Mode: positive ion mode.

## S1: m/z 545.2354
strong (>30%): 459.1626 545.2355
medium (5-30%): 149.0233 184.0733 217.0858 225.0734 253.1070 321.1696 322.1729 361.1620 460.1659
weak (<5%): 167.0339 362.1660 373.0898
C27H38NaO10+; most likely C27H38O10 as [M+Na]+. No structure assigned. Elutes at 17.5 min.

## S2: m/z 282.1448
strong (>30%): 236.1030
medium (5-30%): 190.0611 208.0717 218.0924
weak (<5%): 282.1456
Neutral losses: C2H6O to 236.1030. Main product ions: 236.1030 C11H14N3O3+, 218.0924 C11H12N3O2+, 208.0717 C9H10N3O3+. [M+H]+ of C13H19N3O4; best candidate, uncertain: CCOC(=O)C(=CNc1cc(C)nn1C)C(=O)OCC. Elutes at 17.3 min.
Possible structures for C13H19N3O4 [M+H]+ (probability): 0.52 CCOC(=O)C(=CNc1cc(C)nn1C)C(=O)OCC; 0.06 CCOC(=O)C(=CNc1ccnn1CC)C(=O)OCC; 0.05 CCOC(=O)Nc1cc(NC(=O)OCC)c(C)nc1C; 0.37 not listed

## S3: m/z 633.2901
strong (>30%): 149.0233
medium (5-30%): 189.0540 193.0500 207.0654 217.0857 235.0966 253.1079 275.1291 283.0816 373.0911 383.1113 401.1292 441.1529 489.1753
Ion formula probably C33H45O12+. Elutes at 18.1 min.

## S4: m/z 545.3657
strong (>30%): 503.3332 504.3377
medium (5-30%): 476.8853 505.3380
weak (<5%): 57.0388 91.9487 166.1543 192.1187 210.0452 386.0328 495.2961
Ion formula probably C27H54NaO9+. A better scan would help confirm this. Elutes at 17.9 min.

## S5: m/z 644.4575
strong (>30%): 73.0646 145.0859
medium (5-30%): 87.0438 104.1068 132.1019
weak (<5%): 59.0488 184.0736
Ion formula probably C31H66NO12+. Elutes at 17.9 min.

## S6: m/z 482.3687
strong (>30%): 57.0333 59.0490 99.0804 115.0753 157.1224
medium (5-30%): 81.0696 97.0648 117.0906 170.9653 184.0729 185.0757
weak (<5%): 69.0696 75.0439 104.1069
C24H52NO8+; most likely C24H48O8 as [M+NH4]+. No structure assigned. Likely class: Organooxygen compounds. Elutes at 16.7 min.
Possible structures for C24H48O8 [M+NH4]+ (probability): 0.22 C=CCOCC(C)OCC(C)OCC(C)OCC(C)OCC(C)OCC(C)OCC(C)O (in silico); 0.78 not listed

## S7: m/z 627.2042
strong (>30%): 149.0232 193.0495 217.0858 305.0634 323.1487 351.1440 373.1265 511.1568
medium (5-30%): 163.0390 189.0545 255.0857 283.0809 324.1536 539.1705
Main product ions: 323.1487 C17H23O6+, 217.0858 C13H13O3+, 193.0495 C10H9O4+, 149.0232 C8H5O3+. C30H36NaO13+; most likely C30H36O13 as [M+Na]+. No structure assigned. Elutes at 17.1 min.

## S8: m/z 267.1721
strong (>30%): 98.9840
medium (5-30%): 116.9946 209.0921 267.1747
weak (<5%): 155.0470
[M+H]+ of C12H27O4P; best candidate, uncertain: Tributyl phosphate, CCCCOP(=O)(OCCCC)OCCCC. Likely class: Organic phosphoric acids and derivatives. Elutes at 18.2 min.
Possible structures for C12H27O4P [M+H]+ (probability): 0.62 Tributyl phosphate, CCCCOP(=O)(OCCCC)OCCCC; 0.04 Triisobutyl phosphate, CC(C)COP(=O)(OCC(C)C)OCC(C)C; 0.34 not listed

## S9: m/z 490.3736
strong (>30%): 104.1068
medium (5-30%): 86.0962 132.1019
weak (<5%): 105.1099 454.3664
[M+H]+ of C26H51NO7; probably LDGCC 16:0, CCCCCCCCCCCCCCCC(=O)OCC(O)COC(OCC[N+](C)(C)C)C(=O)[O-] or a near isomer. Elutes at 17.8 min.
Possible structures for C26H51NO7 [M+H]+ (probability): 0.83 LDGCC 16:0, CCCCCCCCCCCCCCCC(=O)OCC(O)COC(OCC[N+](C)(C)C)C(=O)[O-]; 0.17 not listed

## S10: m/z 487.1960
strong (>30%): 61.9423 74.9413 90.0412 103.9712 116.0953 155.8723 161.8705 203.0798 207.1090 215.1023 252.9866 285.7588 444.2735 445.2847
The ion is C26H31O9+. A better scan would help confirm this. Elutes at 17.4 min.

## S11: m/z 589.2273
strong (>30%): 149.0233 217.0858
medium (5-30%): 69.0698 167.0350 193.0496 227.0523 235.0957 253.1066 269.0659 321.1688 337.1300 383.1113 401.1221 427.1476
C30H37O12+; most likely C30H36O12 as [M+H]+. No structure assigned. Elutes at 17.5 min.

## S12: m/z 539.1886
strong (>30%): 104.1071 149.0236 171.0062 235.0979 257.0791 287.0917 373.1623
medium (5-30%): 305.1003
Main product ions: 373.1623 C19H26NaO6+, 287.0917 C16H15O5+, 257.0791 C13H14NaO4+, 149.0236 C8H5O3+. Ion formula probably C27H32NaO10+. Elutes at 16.8 min.

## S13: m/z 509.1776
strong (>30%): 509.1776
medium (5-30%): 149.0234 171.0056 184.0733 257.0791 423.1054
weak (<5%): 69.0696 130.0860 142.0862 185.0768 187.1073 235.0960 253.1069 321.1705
Low-mass fragments fit 142.0862 C7H12NO2+, 130.0860 C6H12NO2+, 69.0696 C5H9+. Elutes at 17.4 min.

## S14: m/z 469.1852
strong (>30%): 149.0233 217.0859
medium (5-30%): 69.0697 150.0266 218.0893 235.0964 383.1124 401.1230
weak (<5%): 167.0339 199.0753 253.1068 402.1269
Fragments: 217.0859 C13H13O3+, 149.0233 C8H5O3+. Ion formula probably C26H29O8+. Elutes at 17.4 min.

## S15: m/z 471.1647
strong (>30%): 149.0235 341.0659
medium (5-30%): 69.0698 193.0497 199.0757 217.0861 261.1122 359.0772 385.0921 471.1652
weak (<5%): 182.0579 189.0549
Ion formula probably C25H27O9+. May be an in-source fragment. Elutes at 18.2 min.

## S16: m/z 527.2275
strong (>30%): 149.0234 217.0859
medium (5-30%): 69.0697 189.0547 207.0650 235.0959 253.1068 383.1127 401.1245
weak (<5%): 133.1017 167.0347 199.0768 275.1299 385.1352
Main product ions: 253.1068 C13H17O5+, 235.0959 C13H15O4+, 217.0859 C13H13O3+, 189.0547 C11H9O3+, 149.0234 C8H5O3+, 69.0697 C5H9+. Ion formula probably C29H35O9+. Elutes at 18.1 min.

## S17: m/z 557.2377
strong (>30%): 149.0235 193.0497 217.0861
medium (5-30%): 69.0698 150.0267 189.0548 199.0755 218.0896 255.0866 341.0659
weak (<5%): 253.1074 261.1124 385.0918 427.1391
Ion formula probably C30H37O10+. Elutes at 17.4 min.

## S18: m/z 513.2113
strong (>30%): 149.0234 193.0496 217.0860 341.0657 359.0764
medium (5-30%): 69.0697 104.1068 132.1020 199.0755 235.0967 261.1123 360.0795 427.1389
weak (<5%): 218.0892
Ion formula probably C28H33O9+. Elutes at 17.4 min.

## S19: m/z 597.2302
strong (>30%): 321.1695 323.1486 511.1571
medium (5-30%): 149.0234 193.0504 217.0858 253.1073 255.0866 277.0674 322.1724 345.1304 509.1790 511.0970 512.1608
C30H38NaO11+; most likely C30H38O11 as [M+Na]+. No structure assigned. This ion alone may not settle the call. Elutes at 17.4 min.

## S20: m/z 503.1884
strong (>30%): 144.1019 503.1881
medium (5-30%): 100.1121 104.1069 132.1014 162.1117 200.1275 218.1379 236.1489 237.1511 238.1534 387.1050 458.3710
The ion is C24H32NaO10+. A better scan would help confirm this. Elutes at 17.6 min.

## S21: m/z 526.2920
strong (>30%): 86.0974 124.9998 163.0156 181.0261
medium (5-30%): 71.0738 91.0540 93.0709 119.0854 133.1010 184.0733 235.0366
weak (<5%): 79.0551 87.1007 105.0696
Ion formula probably C27H45NO7P+. Likely class: Glycerophospholipids. Elutes at 17.7 min.

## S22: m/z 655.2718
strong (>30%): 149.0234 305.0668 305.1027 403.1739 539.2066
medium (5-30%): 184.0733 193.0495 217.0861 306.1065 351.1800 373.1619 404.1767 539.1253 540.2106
Main product ions: 403.1739 C22H27O7+, 305.1027 C16H17O6+, 149.0234 C8H5O3+. C33H44NaO12+; most likely C33H44O12 as [M+Na]+. No structure assigned. Elutes at 18.2 min.

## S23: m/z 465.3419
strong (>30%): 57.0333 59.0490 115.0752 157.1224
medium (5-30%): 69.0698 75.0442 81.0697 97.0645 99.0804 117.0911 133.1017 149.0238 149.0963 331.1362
C24H49O8+; most likely C24H48O8 as [M+H]+. No structure assigned. Likely class: Organooxygen compounds. Elutes at 16.6 min.
Possible structures (probability): 0.16 C=CCOCC(C)OCC(C)OCC(C)OCC(C)OCC(C)OCC(C)OCC(C)O as [M+H]+ (in silico); 0.10 PPG (8), CC(O)COC(C)COC(C)COC(C)COC(C)COC(C)COC(C)COC(C)CO as [M+H-H2O]+; 0.74 not listed

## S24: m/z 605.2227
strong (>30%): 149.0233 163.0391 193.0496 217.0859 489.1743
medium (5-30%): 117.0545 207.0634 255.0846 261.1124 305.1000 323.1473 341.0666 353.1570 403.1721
Fragments: 193.0496 C10H9O4+, 149.0233 C8H5O3+. C30H37O13+; most likely C30H36O13 as [M+H]+. No structure assigned. Elutes at 17.1 min.

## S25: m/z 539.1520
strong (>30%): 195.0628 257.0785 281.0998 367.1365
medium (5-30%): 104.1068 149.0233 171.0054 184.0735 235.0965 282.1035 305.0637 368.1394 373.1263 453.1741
C26H28NaO11+; most likely C26H28O11 as [M+Na]+. No structure assigned. Elutes at 17.1 min.
Possible structures for C26H28O11 [M+Na]+ (probability): 0.10 O=C1OCCOCCOCCOC(=O)c2ccccc2C(=O)OCCOCCOC(=O)c2ccccc21 (in silico); 0.90 not listed

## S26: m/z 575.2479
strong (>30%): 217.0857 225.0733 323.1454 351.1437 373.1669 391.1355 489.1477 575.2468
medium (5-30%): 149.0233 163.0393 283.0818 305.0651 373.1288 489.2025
C28H40NaO11+; most likely C28H40O11 as [M+Na]+. No structure assigned. A better scan would help confirm this. Elutes at 17.2 min.

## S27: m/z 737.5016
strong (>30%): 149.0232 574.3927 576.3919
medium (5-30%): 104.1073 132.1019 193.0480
Ion formula probably C36H74NaO13+. This ion alone may not settle the call. Elutes at 17.7 min.

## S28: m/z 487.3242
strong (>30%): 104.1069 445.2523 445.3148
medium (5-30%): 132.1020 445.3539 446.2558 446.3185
The ion is C24H48NaO8+. A better scan would help confirm this. Elutes at 16.8 min.

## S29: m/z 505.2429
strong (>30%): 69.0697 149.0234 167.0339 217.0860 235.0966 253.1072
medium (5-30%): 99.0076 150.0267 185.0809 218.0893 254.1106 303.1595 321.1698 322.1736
Peaks explained: 253.1072 C13H17O5+, 235.0966 C13H15O4+, 217.0860 C13H13O3+, 167.0339 C8H7O4+, 149.0234 C8H5O3+, 69.0697 C5H9+. Ion formula probably C27H37O9+. Elutes at 17.5 min.

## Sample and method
Source given for the study: environmental samples
Mass spectrometer: Q Exactive
Preparation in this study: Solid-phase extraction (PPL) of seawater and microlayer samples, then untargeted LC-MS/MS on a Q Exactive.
Sample: extract: solid-phase extraction (PPL); setting: seaspray mesocosm; material: total organic matter
Dataset: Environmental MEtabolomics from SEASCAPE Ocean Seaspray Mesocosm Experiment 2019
